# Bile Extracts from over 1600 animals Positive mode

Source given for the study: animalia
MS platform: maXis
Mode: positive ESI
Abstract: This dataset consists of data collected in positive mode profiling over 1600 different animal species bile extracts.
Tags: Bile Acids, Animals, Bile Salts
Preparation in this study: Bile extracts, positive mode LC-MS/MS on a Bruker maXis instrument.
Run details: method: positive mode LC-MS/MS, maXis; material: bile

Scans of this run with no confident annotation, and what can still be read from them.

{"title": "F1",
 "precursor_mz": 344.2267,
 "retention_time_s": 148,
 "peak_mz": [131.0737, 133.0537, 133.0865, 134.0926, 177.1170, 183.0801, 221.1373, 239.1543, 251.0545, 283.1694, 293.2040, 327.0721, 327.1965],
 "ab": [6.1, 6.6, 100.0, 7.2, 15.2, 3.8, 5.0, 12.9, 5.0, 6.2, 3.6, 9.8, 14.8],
 "ann": ["", "", "C6H13O3+", "", "", "", "", "", "", "", "", "", ""]}
Annotation: Tentatively heptaethylene glycol, OCCOCCOCCOCCOCCOCCOCCO (C14H30O8, [M+NH4]+). A better scan would help confirm this. Estimated probability 0.54.
Structure candidates for C14H30O8 [M+NH4]+, most likely first: heptaethylene glycol, OCCOCCOCCOCCOCCOCCOCCO (54%) | other (46%)

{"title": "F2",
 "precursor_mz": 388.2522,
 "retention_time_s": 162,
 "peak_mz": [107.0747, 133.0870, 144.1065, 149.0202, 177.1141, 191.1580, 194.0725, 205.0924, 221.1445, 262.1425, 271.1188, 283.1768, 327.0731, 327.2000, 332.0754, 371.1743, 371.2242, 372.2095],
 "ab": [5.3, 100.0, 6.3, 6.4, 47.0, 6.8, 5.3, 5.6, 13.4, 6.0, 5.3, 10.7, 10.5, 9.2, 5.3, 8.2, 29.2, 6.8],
 "ann": ["", "C6H13O3+", "", "", "", "", "", "", "", "", "", "C12H27O7+ loss of C4H11NO2", "", "C14H31O8+ loss of C2H7NO", "", "", "", ""]}
Annotation: Tentative composition C16H38NO9+. A better scan would help confirm this. Estimated probability 0.75.

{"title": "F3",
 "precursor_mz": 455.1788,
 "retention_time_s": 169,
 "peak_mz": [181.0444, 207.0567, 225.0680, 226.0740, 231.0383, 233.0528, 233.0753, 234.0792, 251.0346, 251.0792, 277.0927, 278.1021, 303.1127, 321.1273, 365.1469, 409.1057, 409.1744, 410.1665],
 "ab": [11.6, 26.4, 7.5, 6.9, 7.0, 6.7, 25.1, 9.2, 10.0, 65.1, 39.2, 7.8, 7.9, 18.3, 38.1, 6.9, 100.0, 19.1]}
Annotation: Reads as metal adduct ion. Estimated probability 0.56.

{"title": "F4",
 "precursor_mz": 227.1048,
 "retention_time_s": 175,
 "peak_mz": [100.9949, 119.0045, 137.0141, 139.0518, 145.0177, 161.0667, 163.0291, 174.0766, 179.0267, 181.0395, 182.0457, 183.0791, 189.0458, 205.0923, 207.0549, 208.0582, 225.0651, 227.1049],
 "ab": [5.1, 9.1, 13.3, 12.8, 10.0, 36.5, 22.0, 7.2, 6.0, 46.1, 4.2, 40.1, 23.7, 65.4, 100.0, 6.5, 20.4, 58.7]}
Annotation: Tentative composition C15H15O2+. A better scan would help confirm this. Some main peaks are unassigned, so the spectrum may be mixed.

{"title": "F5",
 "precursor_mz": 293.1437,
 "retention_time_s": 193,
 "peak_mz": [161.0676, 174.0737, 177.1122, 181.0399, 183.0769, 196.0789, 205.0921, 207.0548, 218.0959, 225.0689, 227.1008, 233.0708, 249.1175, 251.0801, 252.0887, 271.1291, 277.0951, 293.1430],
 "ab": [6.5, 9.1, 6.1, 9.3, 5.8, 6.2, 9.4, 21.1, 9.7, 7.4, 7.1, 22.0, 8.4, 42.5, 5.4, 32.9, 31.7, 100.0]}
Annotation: Likely calcium adduct ion: CaC15H25O3+. Estimated probability 0.55.

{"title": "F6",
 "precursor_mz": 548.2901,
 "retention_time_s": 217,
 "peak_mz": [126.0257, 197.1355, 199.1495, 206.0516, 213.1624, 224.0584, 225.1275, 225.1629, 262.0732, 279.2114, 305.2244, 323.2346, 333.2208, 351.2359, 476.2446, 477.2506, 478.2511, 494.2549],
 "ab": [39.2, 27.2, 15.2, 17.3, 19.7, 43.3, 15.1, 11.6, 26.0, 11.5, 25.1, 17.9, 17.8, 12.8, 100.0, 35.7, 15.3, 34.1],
 "ann": ["", "C12H21S+", "C15H19+", "", "C16H21+", "C7H14NO5S+", "C16H17O+", "C17H21+", "", "C21H27+", "C23H29+", "C23H31O+", "C24H29O+", "", "", "", "", ""]}
Annotation: Tentative composition C26H46NO9S+. A better scan would help confirm this. Estimated probability 0.77.

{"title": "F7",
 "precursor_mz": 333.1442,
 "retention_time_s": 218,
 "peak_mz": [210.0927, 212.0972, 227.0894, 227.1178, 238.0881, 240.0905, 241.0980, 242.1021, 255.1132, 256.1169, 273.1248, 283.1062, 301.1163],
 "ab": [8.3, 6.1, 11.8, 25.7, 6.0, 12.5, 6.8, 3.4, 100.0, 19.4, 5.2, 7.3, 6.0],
 "ann": ["C14H12NO+ loss of C3H9NO4", "", "", "C14H15N2O+ loss of C3H6O4", "C15H12NO2+ loss of C2H9NO3", "", "C14H13N2O2+ loss of C3H8O3", "", "C15H15N2O2+ loss of C2H6O3", "", "C15H17N2O3+ loss of C2H4O2", "C16H15N2O3+ loss of CH6O2", "C16H17N2O4+ loss of CH4O"]}
Annotation: Ion C17H21N2O5+, likely [M+H]+ of C17H20N2O5; structure open. Estimated probability 0.89.

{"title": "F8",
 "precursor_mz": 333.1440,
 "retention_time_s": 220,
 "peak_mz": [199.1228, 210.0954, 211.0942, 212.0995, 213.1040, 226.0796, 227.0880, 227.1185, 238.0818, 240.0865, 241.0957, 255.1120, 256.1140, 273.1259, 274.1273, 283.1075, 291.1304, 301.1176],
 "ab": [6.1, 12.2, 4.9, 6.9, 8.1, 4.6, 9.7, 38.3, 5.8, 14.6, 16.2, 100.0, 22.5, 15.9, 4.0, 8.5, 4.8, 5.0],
 "ann": ["C13H15N2+ loss of C4H6O5", "", "", "", "C13H13N2O+ loss of C4H8O4", "", "", "C14H15N2O+ loss of C3H6O4", "", "C11H14NO5+ loss of C6H7N", "C14H13N2O2+ loss of C3H8O3", "C15H15N2O2+ loss of C2H6O3", "", "C15H17N2O3+ loss of C2H4O2", "", "C16H15N2O3+ loss of CH6O2", "", "C16H17N2O4+ loss of CH4O"]}
Annotation: Ion C17H21N2O5+, likely [M+H]+ of C17H20N2O5; structure open. Estimated probability 0.88.

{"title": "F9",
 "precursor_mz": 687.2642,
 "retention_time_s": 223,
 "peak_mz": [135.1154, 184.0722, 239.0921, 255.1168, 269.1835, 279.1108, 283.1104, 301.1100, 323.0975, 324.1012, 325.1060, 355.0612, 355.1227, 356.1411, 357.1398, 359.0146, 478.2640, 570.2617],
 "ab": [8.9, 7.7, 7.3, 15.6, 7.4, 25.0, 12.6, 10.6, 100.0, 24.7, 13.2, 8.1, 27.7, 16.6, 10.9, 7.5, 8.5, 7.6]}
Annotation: Tentative composition C34H40N4NaO10+. Another ion of the same compound would help confirm this. Estimated probability 0.65.

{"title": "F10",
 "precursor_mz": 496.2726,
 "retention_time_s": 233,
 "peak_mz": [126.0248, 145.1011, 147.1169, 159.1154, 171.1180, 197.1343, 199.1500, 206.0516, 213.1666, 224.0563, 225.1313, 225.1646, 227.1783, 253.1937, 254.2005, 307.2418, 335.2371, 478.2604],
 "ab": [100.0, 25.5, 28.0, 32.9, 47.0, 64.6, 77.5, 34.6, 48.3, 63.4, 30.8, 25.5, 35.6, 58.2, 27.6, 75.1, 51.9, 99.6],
 "ann": ["", "C11H13+", "C11H15+", "", "C13H15+", "C15H17+", "", "", "C13H25S+", "C10H10NO5+", "C13H21OS+", "C17H21+", "C17H23+", "C19H25+", "", "C23H31+ loss of C3H11NO6S", "C24H31O+ loss of C2H11NO5S", "C26H40NO5S+ loss of H2O"]}
Annotation: Composition C26H42NO6S+; not identified further. Estimated probability 1.00.
Structure candidates, most likely first: CC(CC(O)C(=O)NCCS(=O)(=O)O)C1CCC2C3C(O)CC4CC(O)CCC4(C)C3CC(O)C12C as [M+H-2H2O]+ (11%) | CC(CCC(=O)NCCS(=O)(=O)O)C1CCC2C3=CCC4CC(O)CCC4(C)C3CC(=O)C21C as [M+H]+ (in silico) (8%) | other (81%)

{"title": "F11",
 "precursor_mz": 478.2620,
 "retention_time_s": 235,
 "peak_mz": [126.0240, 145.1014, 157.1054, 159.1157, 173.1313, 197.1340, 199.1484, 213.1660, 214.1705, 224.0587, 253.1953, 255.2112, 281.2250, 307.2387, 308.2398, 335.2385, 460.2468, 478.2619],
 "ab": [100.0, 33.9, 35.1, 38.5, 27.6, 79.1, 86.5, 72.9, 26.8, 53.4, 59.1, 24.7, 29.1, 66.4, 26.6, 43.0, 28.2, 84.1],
 "ann": ["", "C11H13+", "C9H17S+", "C12H15+", "C13H17+", "C15H17+", "C15H19+", "", "", "C7H14NO5S+", "C19H25+", "C19H27+", "C21H29+ loss of C5H11NO5S", "", "", "", "", "C26H40NO5S+ precursor"]}
Annotation: Composition C26H40NO5S+; not identified further. Likely class: Steroids and steroid derivatives. Possibly formed in the source. Estimated probability 0.93.

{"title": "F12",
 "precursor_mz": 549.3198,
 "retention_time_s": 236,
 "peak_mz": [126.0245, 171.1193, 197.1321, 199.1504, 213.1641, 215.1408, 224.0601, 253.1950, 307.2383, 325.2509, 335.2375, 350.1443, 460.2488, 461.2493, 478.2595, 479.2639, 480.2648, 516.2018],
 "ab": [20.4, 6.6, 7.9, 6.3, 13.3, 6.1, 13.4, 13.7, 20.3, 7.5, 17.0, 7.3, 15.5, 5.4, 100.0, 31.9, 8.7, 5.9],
 "ann": ["", "C10H19S+", "C15H17+", "C12H23S+", "C16H21+", "C10H19N2O3+", "C7H14NO5S+", "C19H25+", "C18H31N2O2+", "", "", "", "", "", "", "", "", ""]}
Annotation: Tentative composition C26H49N2O8S+. Likely class: Steroids and steroid derivatives. Estimated probability 0.72.
Structure candidates for C26H45NO8S [M+NH4]+, most likely first: CC(CC(O)C(=O)NCCS(=O)(=O)O)C1CCC2C3C(O)CC4CC(O)CCC4(C)C3CC(O)C12C (11%) | CC(CC(O)C(=O)NCCS(=O)(=O)O)C1CC(O)C2C3C(O)CC4CC(O)CCC4(C)C3CCC12C (3%) | other (86%)

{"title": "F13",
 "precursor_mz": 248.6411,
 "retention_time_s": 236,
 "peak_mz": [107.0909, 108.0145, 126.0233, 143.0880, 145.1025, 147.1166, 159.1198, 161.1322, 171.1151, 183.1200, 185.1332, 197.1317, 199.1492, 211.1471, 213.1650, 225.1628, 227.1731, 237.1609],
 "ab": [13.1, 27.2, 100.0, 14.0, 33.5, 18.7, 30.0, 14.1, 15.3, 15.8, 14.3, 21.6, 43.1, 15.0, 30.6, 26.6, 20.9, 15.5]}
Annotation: No annotation.

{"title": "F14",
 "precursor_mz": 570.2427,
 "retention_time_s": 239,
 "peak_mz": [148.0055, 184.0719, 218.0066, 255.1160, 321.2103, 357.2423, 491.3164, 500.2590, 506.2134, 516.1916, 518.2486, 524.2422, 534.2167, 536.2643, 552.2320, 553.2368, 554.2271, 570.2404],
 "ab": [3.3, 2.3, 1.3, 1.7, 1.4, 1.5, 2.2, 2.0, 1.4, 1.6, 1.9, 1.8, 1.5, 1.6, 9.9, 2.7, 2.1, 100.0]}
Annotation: Precursor loses H2O to 552.2320, CH2O2 to 524.2422.

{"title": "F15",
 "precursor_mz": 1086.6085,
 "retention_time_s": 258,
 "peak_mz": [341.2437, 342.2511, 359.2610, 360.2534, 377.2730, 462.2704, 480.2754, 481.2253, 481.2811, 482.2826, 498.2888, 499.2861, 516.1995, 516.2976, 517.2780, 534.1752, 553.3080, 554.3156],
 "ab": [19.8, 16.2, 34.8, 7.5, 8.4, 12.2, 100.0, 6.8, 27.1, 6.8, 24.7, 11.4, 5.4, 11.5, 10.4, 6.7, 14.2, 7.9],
 "ann": ["", "", "", "C22H34NO3+", "C20H41O4S+", "", "", "", "", "", "", "", "", "", "", "", "", ""]}
Annotation: Tentative composition C52H96NO18S2+. Another ion of the same compound would help confirm this. Estimated probability 0.65.

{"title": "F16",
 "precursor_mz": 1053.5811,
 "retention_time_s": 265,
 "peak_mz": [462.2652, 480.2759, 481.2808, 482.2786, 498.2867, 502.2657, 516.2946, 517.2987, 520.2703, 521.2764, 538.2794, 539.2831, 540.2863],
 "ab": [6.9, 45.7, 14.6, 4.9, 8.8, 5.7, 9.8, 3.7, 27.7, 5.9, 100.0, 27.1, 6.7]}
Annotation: Composition C52H90N2NaO14S2+; not identified further. Some main peaks are unassigned, so the spectrum may be mixed.

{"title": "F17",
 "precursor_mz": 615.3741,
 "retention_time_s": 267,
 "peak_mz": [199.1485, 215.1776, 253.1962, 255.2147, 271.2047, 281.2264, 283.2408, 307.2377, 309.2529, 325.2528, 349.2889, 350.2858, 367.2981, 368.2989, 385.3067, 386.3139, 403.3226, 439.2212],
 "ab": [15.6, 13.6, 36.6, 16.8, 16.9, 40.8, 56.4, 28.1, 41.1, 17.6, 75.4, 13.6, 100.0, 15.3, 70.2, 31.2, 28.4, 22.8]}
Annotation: Composition C32H55O11+; not identified further. A better scan would help confirm this.

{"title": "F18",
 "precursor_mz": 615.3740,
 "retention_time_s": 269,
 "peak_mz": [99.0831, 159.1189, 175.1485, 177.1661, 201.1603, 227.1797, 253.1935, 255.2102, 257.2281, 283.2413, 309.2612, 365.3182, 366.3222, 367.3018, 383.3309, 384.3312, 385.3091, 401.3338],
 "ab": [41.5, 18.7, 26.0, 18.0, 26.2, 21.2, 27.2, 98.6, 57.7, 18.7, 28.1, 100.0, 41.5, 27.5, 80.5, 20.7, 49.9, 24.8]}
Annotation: Composition C32H55O11+; not identified further. A better scan would help confirm this.

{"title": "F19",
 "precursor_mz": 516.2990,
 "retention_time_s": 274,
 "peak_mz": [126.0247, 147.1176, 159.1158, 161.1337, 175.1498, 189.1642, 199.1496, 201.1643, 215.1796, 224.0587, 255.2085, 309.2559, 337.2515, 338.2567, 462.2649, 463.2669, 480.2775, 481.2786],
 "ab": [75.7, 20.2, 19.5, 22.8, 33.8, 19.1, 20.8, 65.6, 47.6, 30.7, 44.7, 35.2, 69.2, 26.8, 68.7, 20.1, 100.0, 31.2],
 "ann": ["", "C11H15+", "C12H15+", "C12H17+", "C13H19+", "C14H21+", "C15H19+", "C15H21+", "C16H23+", "C7H14NO5S+", "", "C23H33+", "C24H33O+ loss of C2H13NO6S", "", "", "", "C26H42NO5S+ loss of 2 H2O", ""]}
Annotation: Tentatively CC(CC(O)C(=O)NCCS(=O)(=O)O)C1CCC2C3C(O)CC4CC(O)CCC4(C)C3CCC12C (C26H45NO7S, [M+H]+). Estimated probability 0.54.
Structure candidates for C26H45NO7S [M+H]+, most likely first: CC(CC(O)C(=O)NCCS(=O)(=O)O)C1CCC2C3C(O)CC4CC(O)CCC4(C)C3CCC12C (54%) | other (46%)

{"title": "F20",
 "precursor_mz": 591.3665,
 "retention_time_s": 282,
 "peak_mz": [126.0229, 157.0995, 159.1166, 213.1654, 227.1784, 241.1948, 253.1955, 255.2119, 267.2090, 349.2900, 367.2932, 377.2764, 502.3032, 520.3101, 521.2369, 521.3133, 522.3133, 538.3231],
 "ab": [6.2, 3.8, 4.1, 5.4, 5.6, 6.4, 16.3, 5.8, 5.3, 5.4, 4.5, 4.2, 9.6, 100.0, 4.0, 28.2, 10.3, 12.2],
 "ann": ["C2H8NO3S+", "", "C12H15+", "C16H21+", "C17H23+", "C18H25+", "C19H25+", "C19H27+", "", "", "C21H39N2O3+", "", "C29H44NO4S+ loss of H11NO4", "C29H46NO5S+ loss of H9NO3", "", "", "", "C29H48NO6S+ loss of 2 H2O + NH3"]}
Annotation: Likely CC(CCC(O)C(C)C(=O)NCCS(=O)(=O)O)C1CCC2C3C(O)CC4CC(O)CCC4(C)C3CC(O)C12C or a close isomer (C29H51NO8S, [M+NH4]+). Estimated probability 0.81.
Structure candidates for C29H51NO8S [M+NH4]+, most likely first: CC(CCCC(C)(O)C(=O)NCCS(=O)(=O)O)C1CCC2C3C(O)CC4CC(O)CCC4(C)C3CC(O)C12C (in silico) (7%) | CC(CCC(O)C(C)C(=O)NCCS(=O)(=O)O)C1CCC2C3C(O)CC4CC(O)CCC4(C)C3CC(O)C12C (7%) | other (86%)

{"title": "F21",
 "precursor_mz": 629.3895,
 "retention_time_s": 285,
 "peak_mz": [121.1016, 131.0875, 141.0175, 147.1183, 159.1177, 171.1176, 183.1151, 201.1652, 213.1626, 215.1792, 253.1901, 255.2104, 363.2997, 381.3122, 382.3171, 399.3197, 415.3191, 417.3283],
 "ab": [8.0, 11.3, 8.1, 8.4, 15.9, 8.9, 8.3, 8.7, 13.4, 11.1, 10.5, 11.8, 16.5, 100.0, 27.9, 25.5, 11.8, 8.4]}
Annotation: Ion C33H57O11+, likely [M+H]+ of C33H56O11; structure open. Some main peaks are unassigned, so the spectrum may be mixed.

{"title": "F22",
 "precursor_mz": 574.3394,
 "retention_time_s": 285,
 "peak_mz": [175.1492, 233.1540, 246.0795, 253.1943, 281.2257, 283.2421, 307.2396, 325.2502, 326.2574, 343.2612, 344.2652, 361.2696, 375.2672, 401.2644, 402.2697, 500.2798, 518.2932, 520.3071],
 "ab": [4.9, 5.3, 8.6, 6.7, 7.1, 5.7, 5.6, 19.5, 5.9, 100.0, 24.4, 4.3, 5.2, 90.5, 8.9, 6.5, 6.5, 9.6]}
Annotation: Composition C29H52NO8S+; not identified further. A better scan would help confirm this.

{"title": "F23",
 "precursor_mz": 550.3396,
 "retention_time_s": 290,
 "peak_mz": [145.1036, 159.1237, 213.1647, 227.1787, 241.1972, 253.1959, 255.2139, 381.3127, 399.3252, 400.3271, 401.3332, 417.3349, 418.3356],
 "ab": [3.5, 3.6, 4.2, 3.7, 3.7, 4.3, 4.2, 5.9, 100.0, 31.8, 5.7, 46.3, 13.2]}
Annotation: Composition C27H52NO8S+; not identified further.

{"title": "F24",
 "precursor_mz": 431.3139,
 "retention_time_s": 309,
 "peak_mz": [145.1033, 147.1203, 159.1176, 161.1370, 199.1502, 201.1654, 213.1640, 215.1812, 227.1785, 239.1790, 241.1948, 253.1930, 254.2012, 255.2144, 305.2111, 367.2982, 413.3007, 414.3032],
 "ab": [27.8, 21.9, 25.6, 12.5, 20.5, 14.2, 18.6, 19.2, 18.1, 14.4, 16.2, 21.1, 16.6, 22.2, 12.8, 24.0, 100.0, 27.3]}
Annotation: Composition C27H43O4+; not identified further.

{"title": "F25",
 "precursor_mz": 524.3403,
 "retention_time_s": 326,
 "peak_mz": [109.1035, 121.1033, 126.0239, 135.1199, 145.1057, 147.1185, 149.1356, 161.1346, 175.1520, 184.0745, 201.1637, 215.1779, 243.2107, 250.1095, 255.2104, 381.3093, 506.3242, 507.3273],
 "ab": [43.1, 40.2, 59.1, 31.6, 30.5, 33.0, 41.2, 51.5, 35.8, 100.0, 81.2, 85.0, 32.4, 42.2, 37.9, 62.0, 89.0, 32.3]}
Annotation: Unknown.
